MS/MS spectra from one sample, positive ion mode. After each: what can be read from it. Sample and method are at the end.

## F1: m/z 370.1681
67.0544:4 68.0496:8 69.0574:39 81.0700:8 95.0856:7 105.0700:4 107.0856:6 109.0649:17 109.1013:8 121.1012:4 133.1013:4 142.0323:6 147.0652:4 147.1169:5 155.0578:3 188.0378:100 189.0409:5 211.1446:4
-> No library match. Formula candidates: C18H28NO5S+ (90% of fragment height). If right, neutral C18H27NO5S, [M+H]+. If C18H28NO5S+: assigned ions: 188.0378 C7H10NO3S+, 147.1169 C11H15+, 147.0652 C6H11O4+, 142.0323 C6H8NOS+, 109.1013 C8H13+, 109.0649 C7H9O+, 107.0856 C8H11+, 95.0856 C7H11+, 81.0700 C6H9+, 68.0496 C4H6N+, 67.0544 C5H7+. Eluted at 5.1 min.

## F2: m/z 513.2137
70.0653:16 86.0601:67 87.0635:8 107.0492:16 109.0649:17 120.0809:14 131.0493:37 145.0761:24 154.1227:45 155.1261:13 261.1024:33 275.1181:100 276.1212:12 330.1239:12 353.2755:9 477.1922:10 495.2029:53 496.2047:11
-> Likely formula C29H28N4O5 ([M+H]+, ion C29H29N4O5+). Eluted at 4.9 min.
Annotated peaks: 70.0653 C4H8N+; 86.0601 C4H8NO+; 107.0492 C7H7O+; 109.0649 C7H9O+; 120.0809 C8H10N+; 131.0493 C9H7O+; 145.0761 C9H9N2+; 154.1227 C9H16NO+; 261.1024 C17H13N2O+; 275.1181 C18H15N2O+; 330.1239 C20H16N3O2+; 477.1922 C29H25N4O3+ (loss of 2 H2O); 495.2029 C29H27N4O4+ (loss of H2O)

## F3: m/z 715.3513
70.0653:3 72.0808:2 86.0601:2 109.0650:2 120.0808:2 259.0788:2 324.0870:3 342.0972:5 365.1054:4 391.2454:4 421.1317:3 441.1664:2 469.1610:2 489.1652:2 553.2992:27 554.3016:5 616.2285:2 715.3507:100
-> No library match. No formula scored well. Precursor loses C6H10O5 to 553.2992, C12H20O10 to 391.2454. Small ions: 120.0808 C8H10N+, 109.0650 C7H9O+, 86.0601 C4H8NO+, 72.0808 C4H10N+, 70.0653 C4H8N+. Eluted at 5.1 min.

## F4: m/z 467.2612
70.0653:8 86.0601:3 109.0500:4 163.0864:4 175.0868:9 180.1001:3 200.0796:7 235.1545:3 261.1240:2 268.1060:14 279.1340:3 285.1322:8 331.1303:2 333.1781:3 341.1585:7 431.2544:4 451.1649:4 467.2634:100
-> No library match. No formula scored well. Small ions: 109.0500 C3H9O4+, 86.0601 C4H8NO+, 70.0653 C4H8N+. Often a marker: 70.0653 (proline immonium); isomers are possible. Eluted at 5.0 min.

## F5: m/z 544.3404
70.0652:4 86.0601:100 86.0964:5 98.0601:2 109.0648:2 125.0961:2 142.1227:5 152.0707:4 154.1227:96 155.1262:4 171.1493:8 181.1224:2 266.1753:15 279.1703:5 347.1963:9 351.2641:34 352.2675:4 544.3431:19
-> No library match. No formula scored well. Small ions: 171.1493 C9H19N2O+, 154.1227 C9H16NO+, 142.1227 C8H16NO+, 86.0964 C5H12N+, 86.0601 C4H8NO+. Eluted at 5.0 min.

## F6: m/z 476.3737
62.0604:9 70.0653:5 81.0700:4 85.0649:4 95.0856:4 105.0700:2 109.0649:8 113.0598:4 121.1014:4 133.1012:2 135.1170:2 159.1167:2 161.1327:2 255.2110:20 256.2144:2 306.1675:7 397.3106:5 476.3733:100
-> Tentative composition C29H50NO4+. Eluted at 5.0 min.
Chance of each structure for C29H46O4 [M+NH4]+: Tigogenin acetate, CC(=O)OC1CCC2(C)C(CCC3C2CCC2(C)C3CC3OC4(CCC(C)CO4)C(C)C32)C1 (14%); CC(=O)OC1CCCC2CCC3C4CC5OC6(CCC(C)CO6)C(C)C5C4(C)CCC3C21C (3%); something else (83%)
Annotated peaks: 62.0604 C2H8NO+; 70.0653 C4H8N+; 81.0700 C6H9+; 85.0649 C5H9O+; 95.0856 C7H11+; 105.0700 C8H9+; 109.0649 C7H9O+; 113.0598 C6H9O2+; 121.1014 C9H13+; 133.1012 C10H13+; 135.1170 C10H15+; 159.1167 C12H15+; 161.1327 C12H17+; 255.2110 C19H27+; 397.3106 C27H41O2+ (loss of C2H9NO2); 476.3733 C29H50NO4+ (precursor)

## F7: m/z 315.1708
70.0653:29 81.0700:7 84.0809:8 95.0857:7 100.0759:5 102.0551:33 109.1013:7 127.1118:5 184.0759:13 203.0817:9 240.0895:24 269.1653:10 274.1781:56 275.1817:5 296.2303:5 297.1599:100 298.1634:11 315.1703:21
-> Likely formula C18H22N2O3 ([M+H]+, ion C18H23N2O3+). Eluted at 5.0 min.
Annotated peaks: 70.0653 C4H8N+; 81.0700 C6H9+; 84.0809 C5H10N+; 95.0857 C7H11+; 100.0759 C5H10NO+; 102.0551 C4H8NO2+; 109.1013 C8H13+; 127.1118 C8H15O+; 184.0759 C12H10NO+; 203.0817 C11H11N2O2+; 240.0895 C14H12N2O2+•; 269.1653 C17H21N2O+ (loss of CH2O2); 297.1599 C18H21N2O2+ (loss of H2O); 315.1703 C18H23N2O3+ (precursor)

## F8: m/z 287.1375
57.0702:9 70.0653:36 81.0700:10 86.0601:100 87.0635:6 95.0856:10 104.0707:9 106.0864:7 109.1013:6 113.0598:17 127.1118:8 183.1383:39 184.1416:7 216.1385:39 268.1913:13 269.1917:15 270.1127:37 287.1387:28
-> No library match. No formula scored well. Small ions: 127.1118 C8H15O+, 113.0598 C6H9O2+, 109.1013 C8H13+, 106.0864 C4H12NO2+, 104.0707 C4H10NO2+, 95.0856 C7H11+, 86.0601 C4H8NO+, 81.0700 C6H9+, 70.0653 C4H8N+, 57.0702 C4H9+. Often a marker: 70.0653 (proline immonium); isomers are possible. Eluted at 5.0 min.

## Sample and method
Study organism: Alternaria
Acquired on: Q Exactive
Preparation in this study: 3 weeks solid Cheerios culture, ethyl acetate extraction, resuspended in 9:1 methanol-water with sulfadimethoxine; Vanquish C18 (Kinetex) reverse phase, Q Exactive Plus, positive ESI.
Material: fungal culture extract
Method: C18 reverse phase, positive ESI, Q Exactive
Time: 3 weeks
Extract: ethyl acetate
Study: Chemical and Genetic Fungal Diversity
